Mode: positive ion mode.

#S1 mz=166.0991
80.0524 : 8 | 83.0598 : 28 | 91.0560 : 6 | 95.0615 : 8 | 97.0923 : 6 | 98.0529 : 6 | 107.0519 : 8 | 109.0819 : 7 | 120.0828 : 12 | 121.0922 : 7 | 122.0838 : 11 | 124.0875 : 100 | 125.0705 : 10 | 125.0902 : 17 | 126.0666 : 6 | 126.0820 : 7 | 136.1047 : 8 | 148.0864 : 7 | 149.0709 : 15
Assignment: Neutral losses: C2H2O to 124.0875. Candidate ion formulas, none certain: C8H12N3O+ (55% of fragment height). The first would be C8H11N3O as [M+H]+. If C8H12N3O+: fragment formulas: 149.0709 C8H9N2O+, 148.0864 C8H10N3+, 126.0666 C5H8N3O+, 125.0705 C6H9N2O+, 124.0875 C6H10N3+, 95.0615 C5H7N2+, 91.0560 C7H7+, 83.0598 C4H7N2+. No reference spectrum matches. RT = 488 s

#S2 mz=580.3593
86.0963 : 39 C5H12N+ | 98.9848 : 5 H4O4P+ | 125.0006 : 28 | 184.0745 : 100 C5H15NO4P+ | 185.0798 : 10 | 580.3628 : 11 C28H55NO9P+ (precursor)
Assignment: Ion C28H55NO9P+, likely [M+H]+ of C28H54NO9P; structure open. RT = 527 s

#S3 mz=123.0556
78.0328 : 19 C5H4N+ (CH3NO lost) | 79.0540 : 5 | 80.0493 : 100 C5H6N+ (HNCO lost) | 83.0595 : 56 | 84.0442 : 7 C4H6NO+ (C2HN lost) | 95.0591 : 5 | 96.0440 : 13 C5H6NO+ (HCN lost) | 105.0466 : 5 C6H5N2+ (H2O lost) | 105.0716 : 5 | 107.0715 : 11 | 123.0545 : 86 C6H7N2O+ (precursor)
Assignment: Likely Nicotinamide, NC(=O)c1cccnc1 (C6H6N2O, [M+H]+). RT = 511 s.
Possible structures for C6H6N2O [M+H]+ (probability): Nicotinamide, NC(=O)c1cccnc1, p=0.82; something else, p=0.18

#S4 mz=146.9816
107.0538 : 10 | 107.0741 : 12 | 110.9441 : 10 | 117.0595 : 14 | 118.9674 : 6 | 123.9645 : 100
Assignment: Likely inorganic or metal-containing ion. This scan alone may not settle the call. RT = 515 s

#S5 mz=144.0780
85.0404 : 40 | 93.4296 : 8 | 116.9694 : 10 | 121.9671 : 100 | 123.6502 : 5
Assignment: Best ion formula, uncertain: C5H10N3O2+. This scan alone may not settle the call. Much of the strong signal is not assigned to this ion. RT = 514 s

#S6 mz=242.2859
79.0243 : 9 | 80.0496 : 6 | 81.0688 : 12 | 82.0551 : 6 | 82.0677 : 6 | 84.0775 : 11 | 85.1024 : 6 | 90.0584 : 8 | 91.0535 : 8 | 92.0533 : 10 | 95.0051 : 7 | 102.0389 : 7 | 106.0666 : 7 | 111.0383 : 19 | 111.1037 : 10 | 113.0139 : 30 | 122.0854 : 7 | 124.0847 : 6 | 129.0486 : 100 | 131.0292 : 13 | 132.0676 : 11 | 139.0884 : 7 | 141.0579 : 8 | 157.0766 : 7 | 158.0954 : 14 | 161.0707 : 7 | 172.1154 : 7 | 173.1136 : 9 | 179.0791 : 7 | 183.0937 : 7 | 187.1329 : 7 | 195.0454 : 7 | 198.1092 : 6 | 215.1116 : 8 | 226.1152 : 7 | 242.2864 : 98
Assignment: The ion is C16H36N+. This scan alone may not settle the call. Much of the strong signal is not assigned to this ion. RT = 486 s

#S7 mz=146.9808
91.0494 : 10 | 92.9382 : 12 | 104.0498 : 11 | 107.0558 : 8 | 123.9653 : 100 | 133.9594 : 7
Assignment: Likely inorganic or metal-containing ion. RT = 483 s

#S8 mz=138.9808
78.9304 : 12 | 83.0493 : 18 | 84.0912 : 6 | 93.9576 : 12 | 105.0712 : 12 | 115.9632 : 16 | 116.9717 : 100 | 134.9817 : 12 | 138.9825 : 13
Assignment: Likely inorganic or metal-containing ion. RT = 530 s

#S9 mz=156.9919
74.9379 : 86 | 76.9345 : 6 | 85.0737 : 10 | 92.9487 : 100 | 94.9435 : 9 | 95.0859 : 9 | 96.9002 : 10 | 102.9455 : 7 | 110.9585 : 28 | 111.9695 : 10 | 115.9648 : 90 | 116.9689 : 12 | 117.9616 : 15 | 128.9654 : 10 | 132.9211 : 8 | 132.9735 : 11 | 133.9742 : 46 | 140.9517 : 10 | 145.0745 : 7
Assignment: Likely inorganic or metal-containing ion. RT = 536 s

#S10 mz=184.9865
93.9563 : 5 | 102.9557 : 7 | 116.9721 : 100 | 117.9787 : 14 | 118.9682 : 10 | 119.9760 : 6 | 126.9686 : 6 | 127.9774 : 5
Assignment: Likely inorganic or metal-containing ion. RT = 531 s

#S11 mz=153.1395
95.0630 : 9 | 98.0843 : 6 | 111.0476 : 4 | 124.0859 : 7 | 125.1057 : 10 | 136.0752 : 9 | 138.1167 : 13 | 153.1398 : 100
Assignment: Best ion formula, uncertain: C9H17N2+. RT = 489 s

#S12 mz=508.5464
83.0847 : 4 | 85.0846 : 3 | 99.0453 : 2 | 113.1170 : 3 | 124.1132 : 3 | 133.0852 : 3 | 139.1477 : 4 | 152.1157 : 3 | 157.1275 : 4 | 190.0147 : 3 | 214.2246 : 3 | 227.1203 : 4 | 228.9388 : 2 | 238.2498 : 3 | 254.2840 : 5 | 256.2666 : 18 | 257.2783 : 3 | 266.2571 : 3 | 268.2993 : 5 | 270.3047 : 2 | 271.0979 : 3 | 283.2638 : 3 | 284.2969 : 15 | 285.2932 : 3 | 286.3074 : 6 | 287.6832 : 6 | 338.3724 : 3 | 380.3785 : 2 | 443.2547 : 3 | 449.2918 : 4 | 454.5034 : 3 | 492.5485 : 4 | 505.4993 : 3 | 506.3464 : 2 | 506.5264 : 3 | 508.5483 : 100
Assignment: Best ion formula, uncertain: C34H70NO+. RT = 509 s

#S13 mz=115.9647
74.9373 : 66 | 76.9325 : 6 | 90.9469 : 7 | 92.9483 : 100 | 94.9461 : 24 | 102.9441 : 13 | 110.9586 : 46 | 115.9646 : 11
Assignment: Likely inorganic or metal-containing ion. RT = 539 s

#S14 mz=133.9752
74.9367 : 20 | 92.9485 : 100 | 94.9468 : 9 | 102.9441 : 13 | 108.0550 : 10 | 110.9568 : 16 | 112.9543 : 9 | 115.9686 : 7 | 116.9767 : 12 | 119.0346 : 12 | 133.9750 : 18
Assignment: Likely inorganic or metal-containing ion. RT = 529 s

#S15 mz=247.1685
80.0488 : 4 C5H6N+ | 83.0603 : 18 C4H7N2+ | 107.0602 : 19 C6H7N2+ | 124.0873 : 100 C6H10N3+ | 147.0890 : 4 | 148.0865 : 11 C8H10N3+ (C4H9N3 lost) | 165.1139 : 15 C8H13N4+ (C4H6N2 lost) | 206.1439 : 10
Assignment: Best ion formula, uncertain: C12H19N6+. RT = 528 s

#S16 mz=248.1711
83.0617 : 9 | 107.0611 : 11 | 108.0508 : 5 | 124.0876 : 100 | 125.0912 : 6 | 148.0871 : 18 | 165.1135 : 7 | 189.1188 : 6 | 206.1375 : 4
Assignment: The ion is C12H19N6+. The selected precursor is its M+1 isotope peak. RT = 520 s

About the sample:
Sample origin: Mus musculus
MS platform: maXis
Preparation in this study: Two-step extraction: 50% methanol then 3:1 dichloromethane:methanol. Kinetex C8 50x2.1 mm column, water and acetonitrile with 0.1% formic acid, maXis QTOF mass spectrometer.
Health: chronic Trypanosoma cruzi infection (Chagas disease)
Material: heart tissue
Study: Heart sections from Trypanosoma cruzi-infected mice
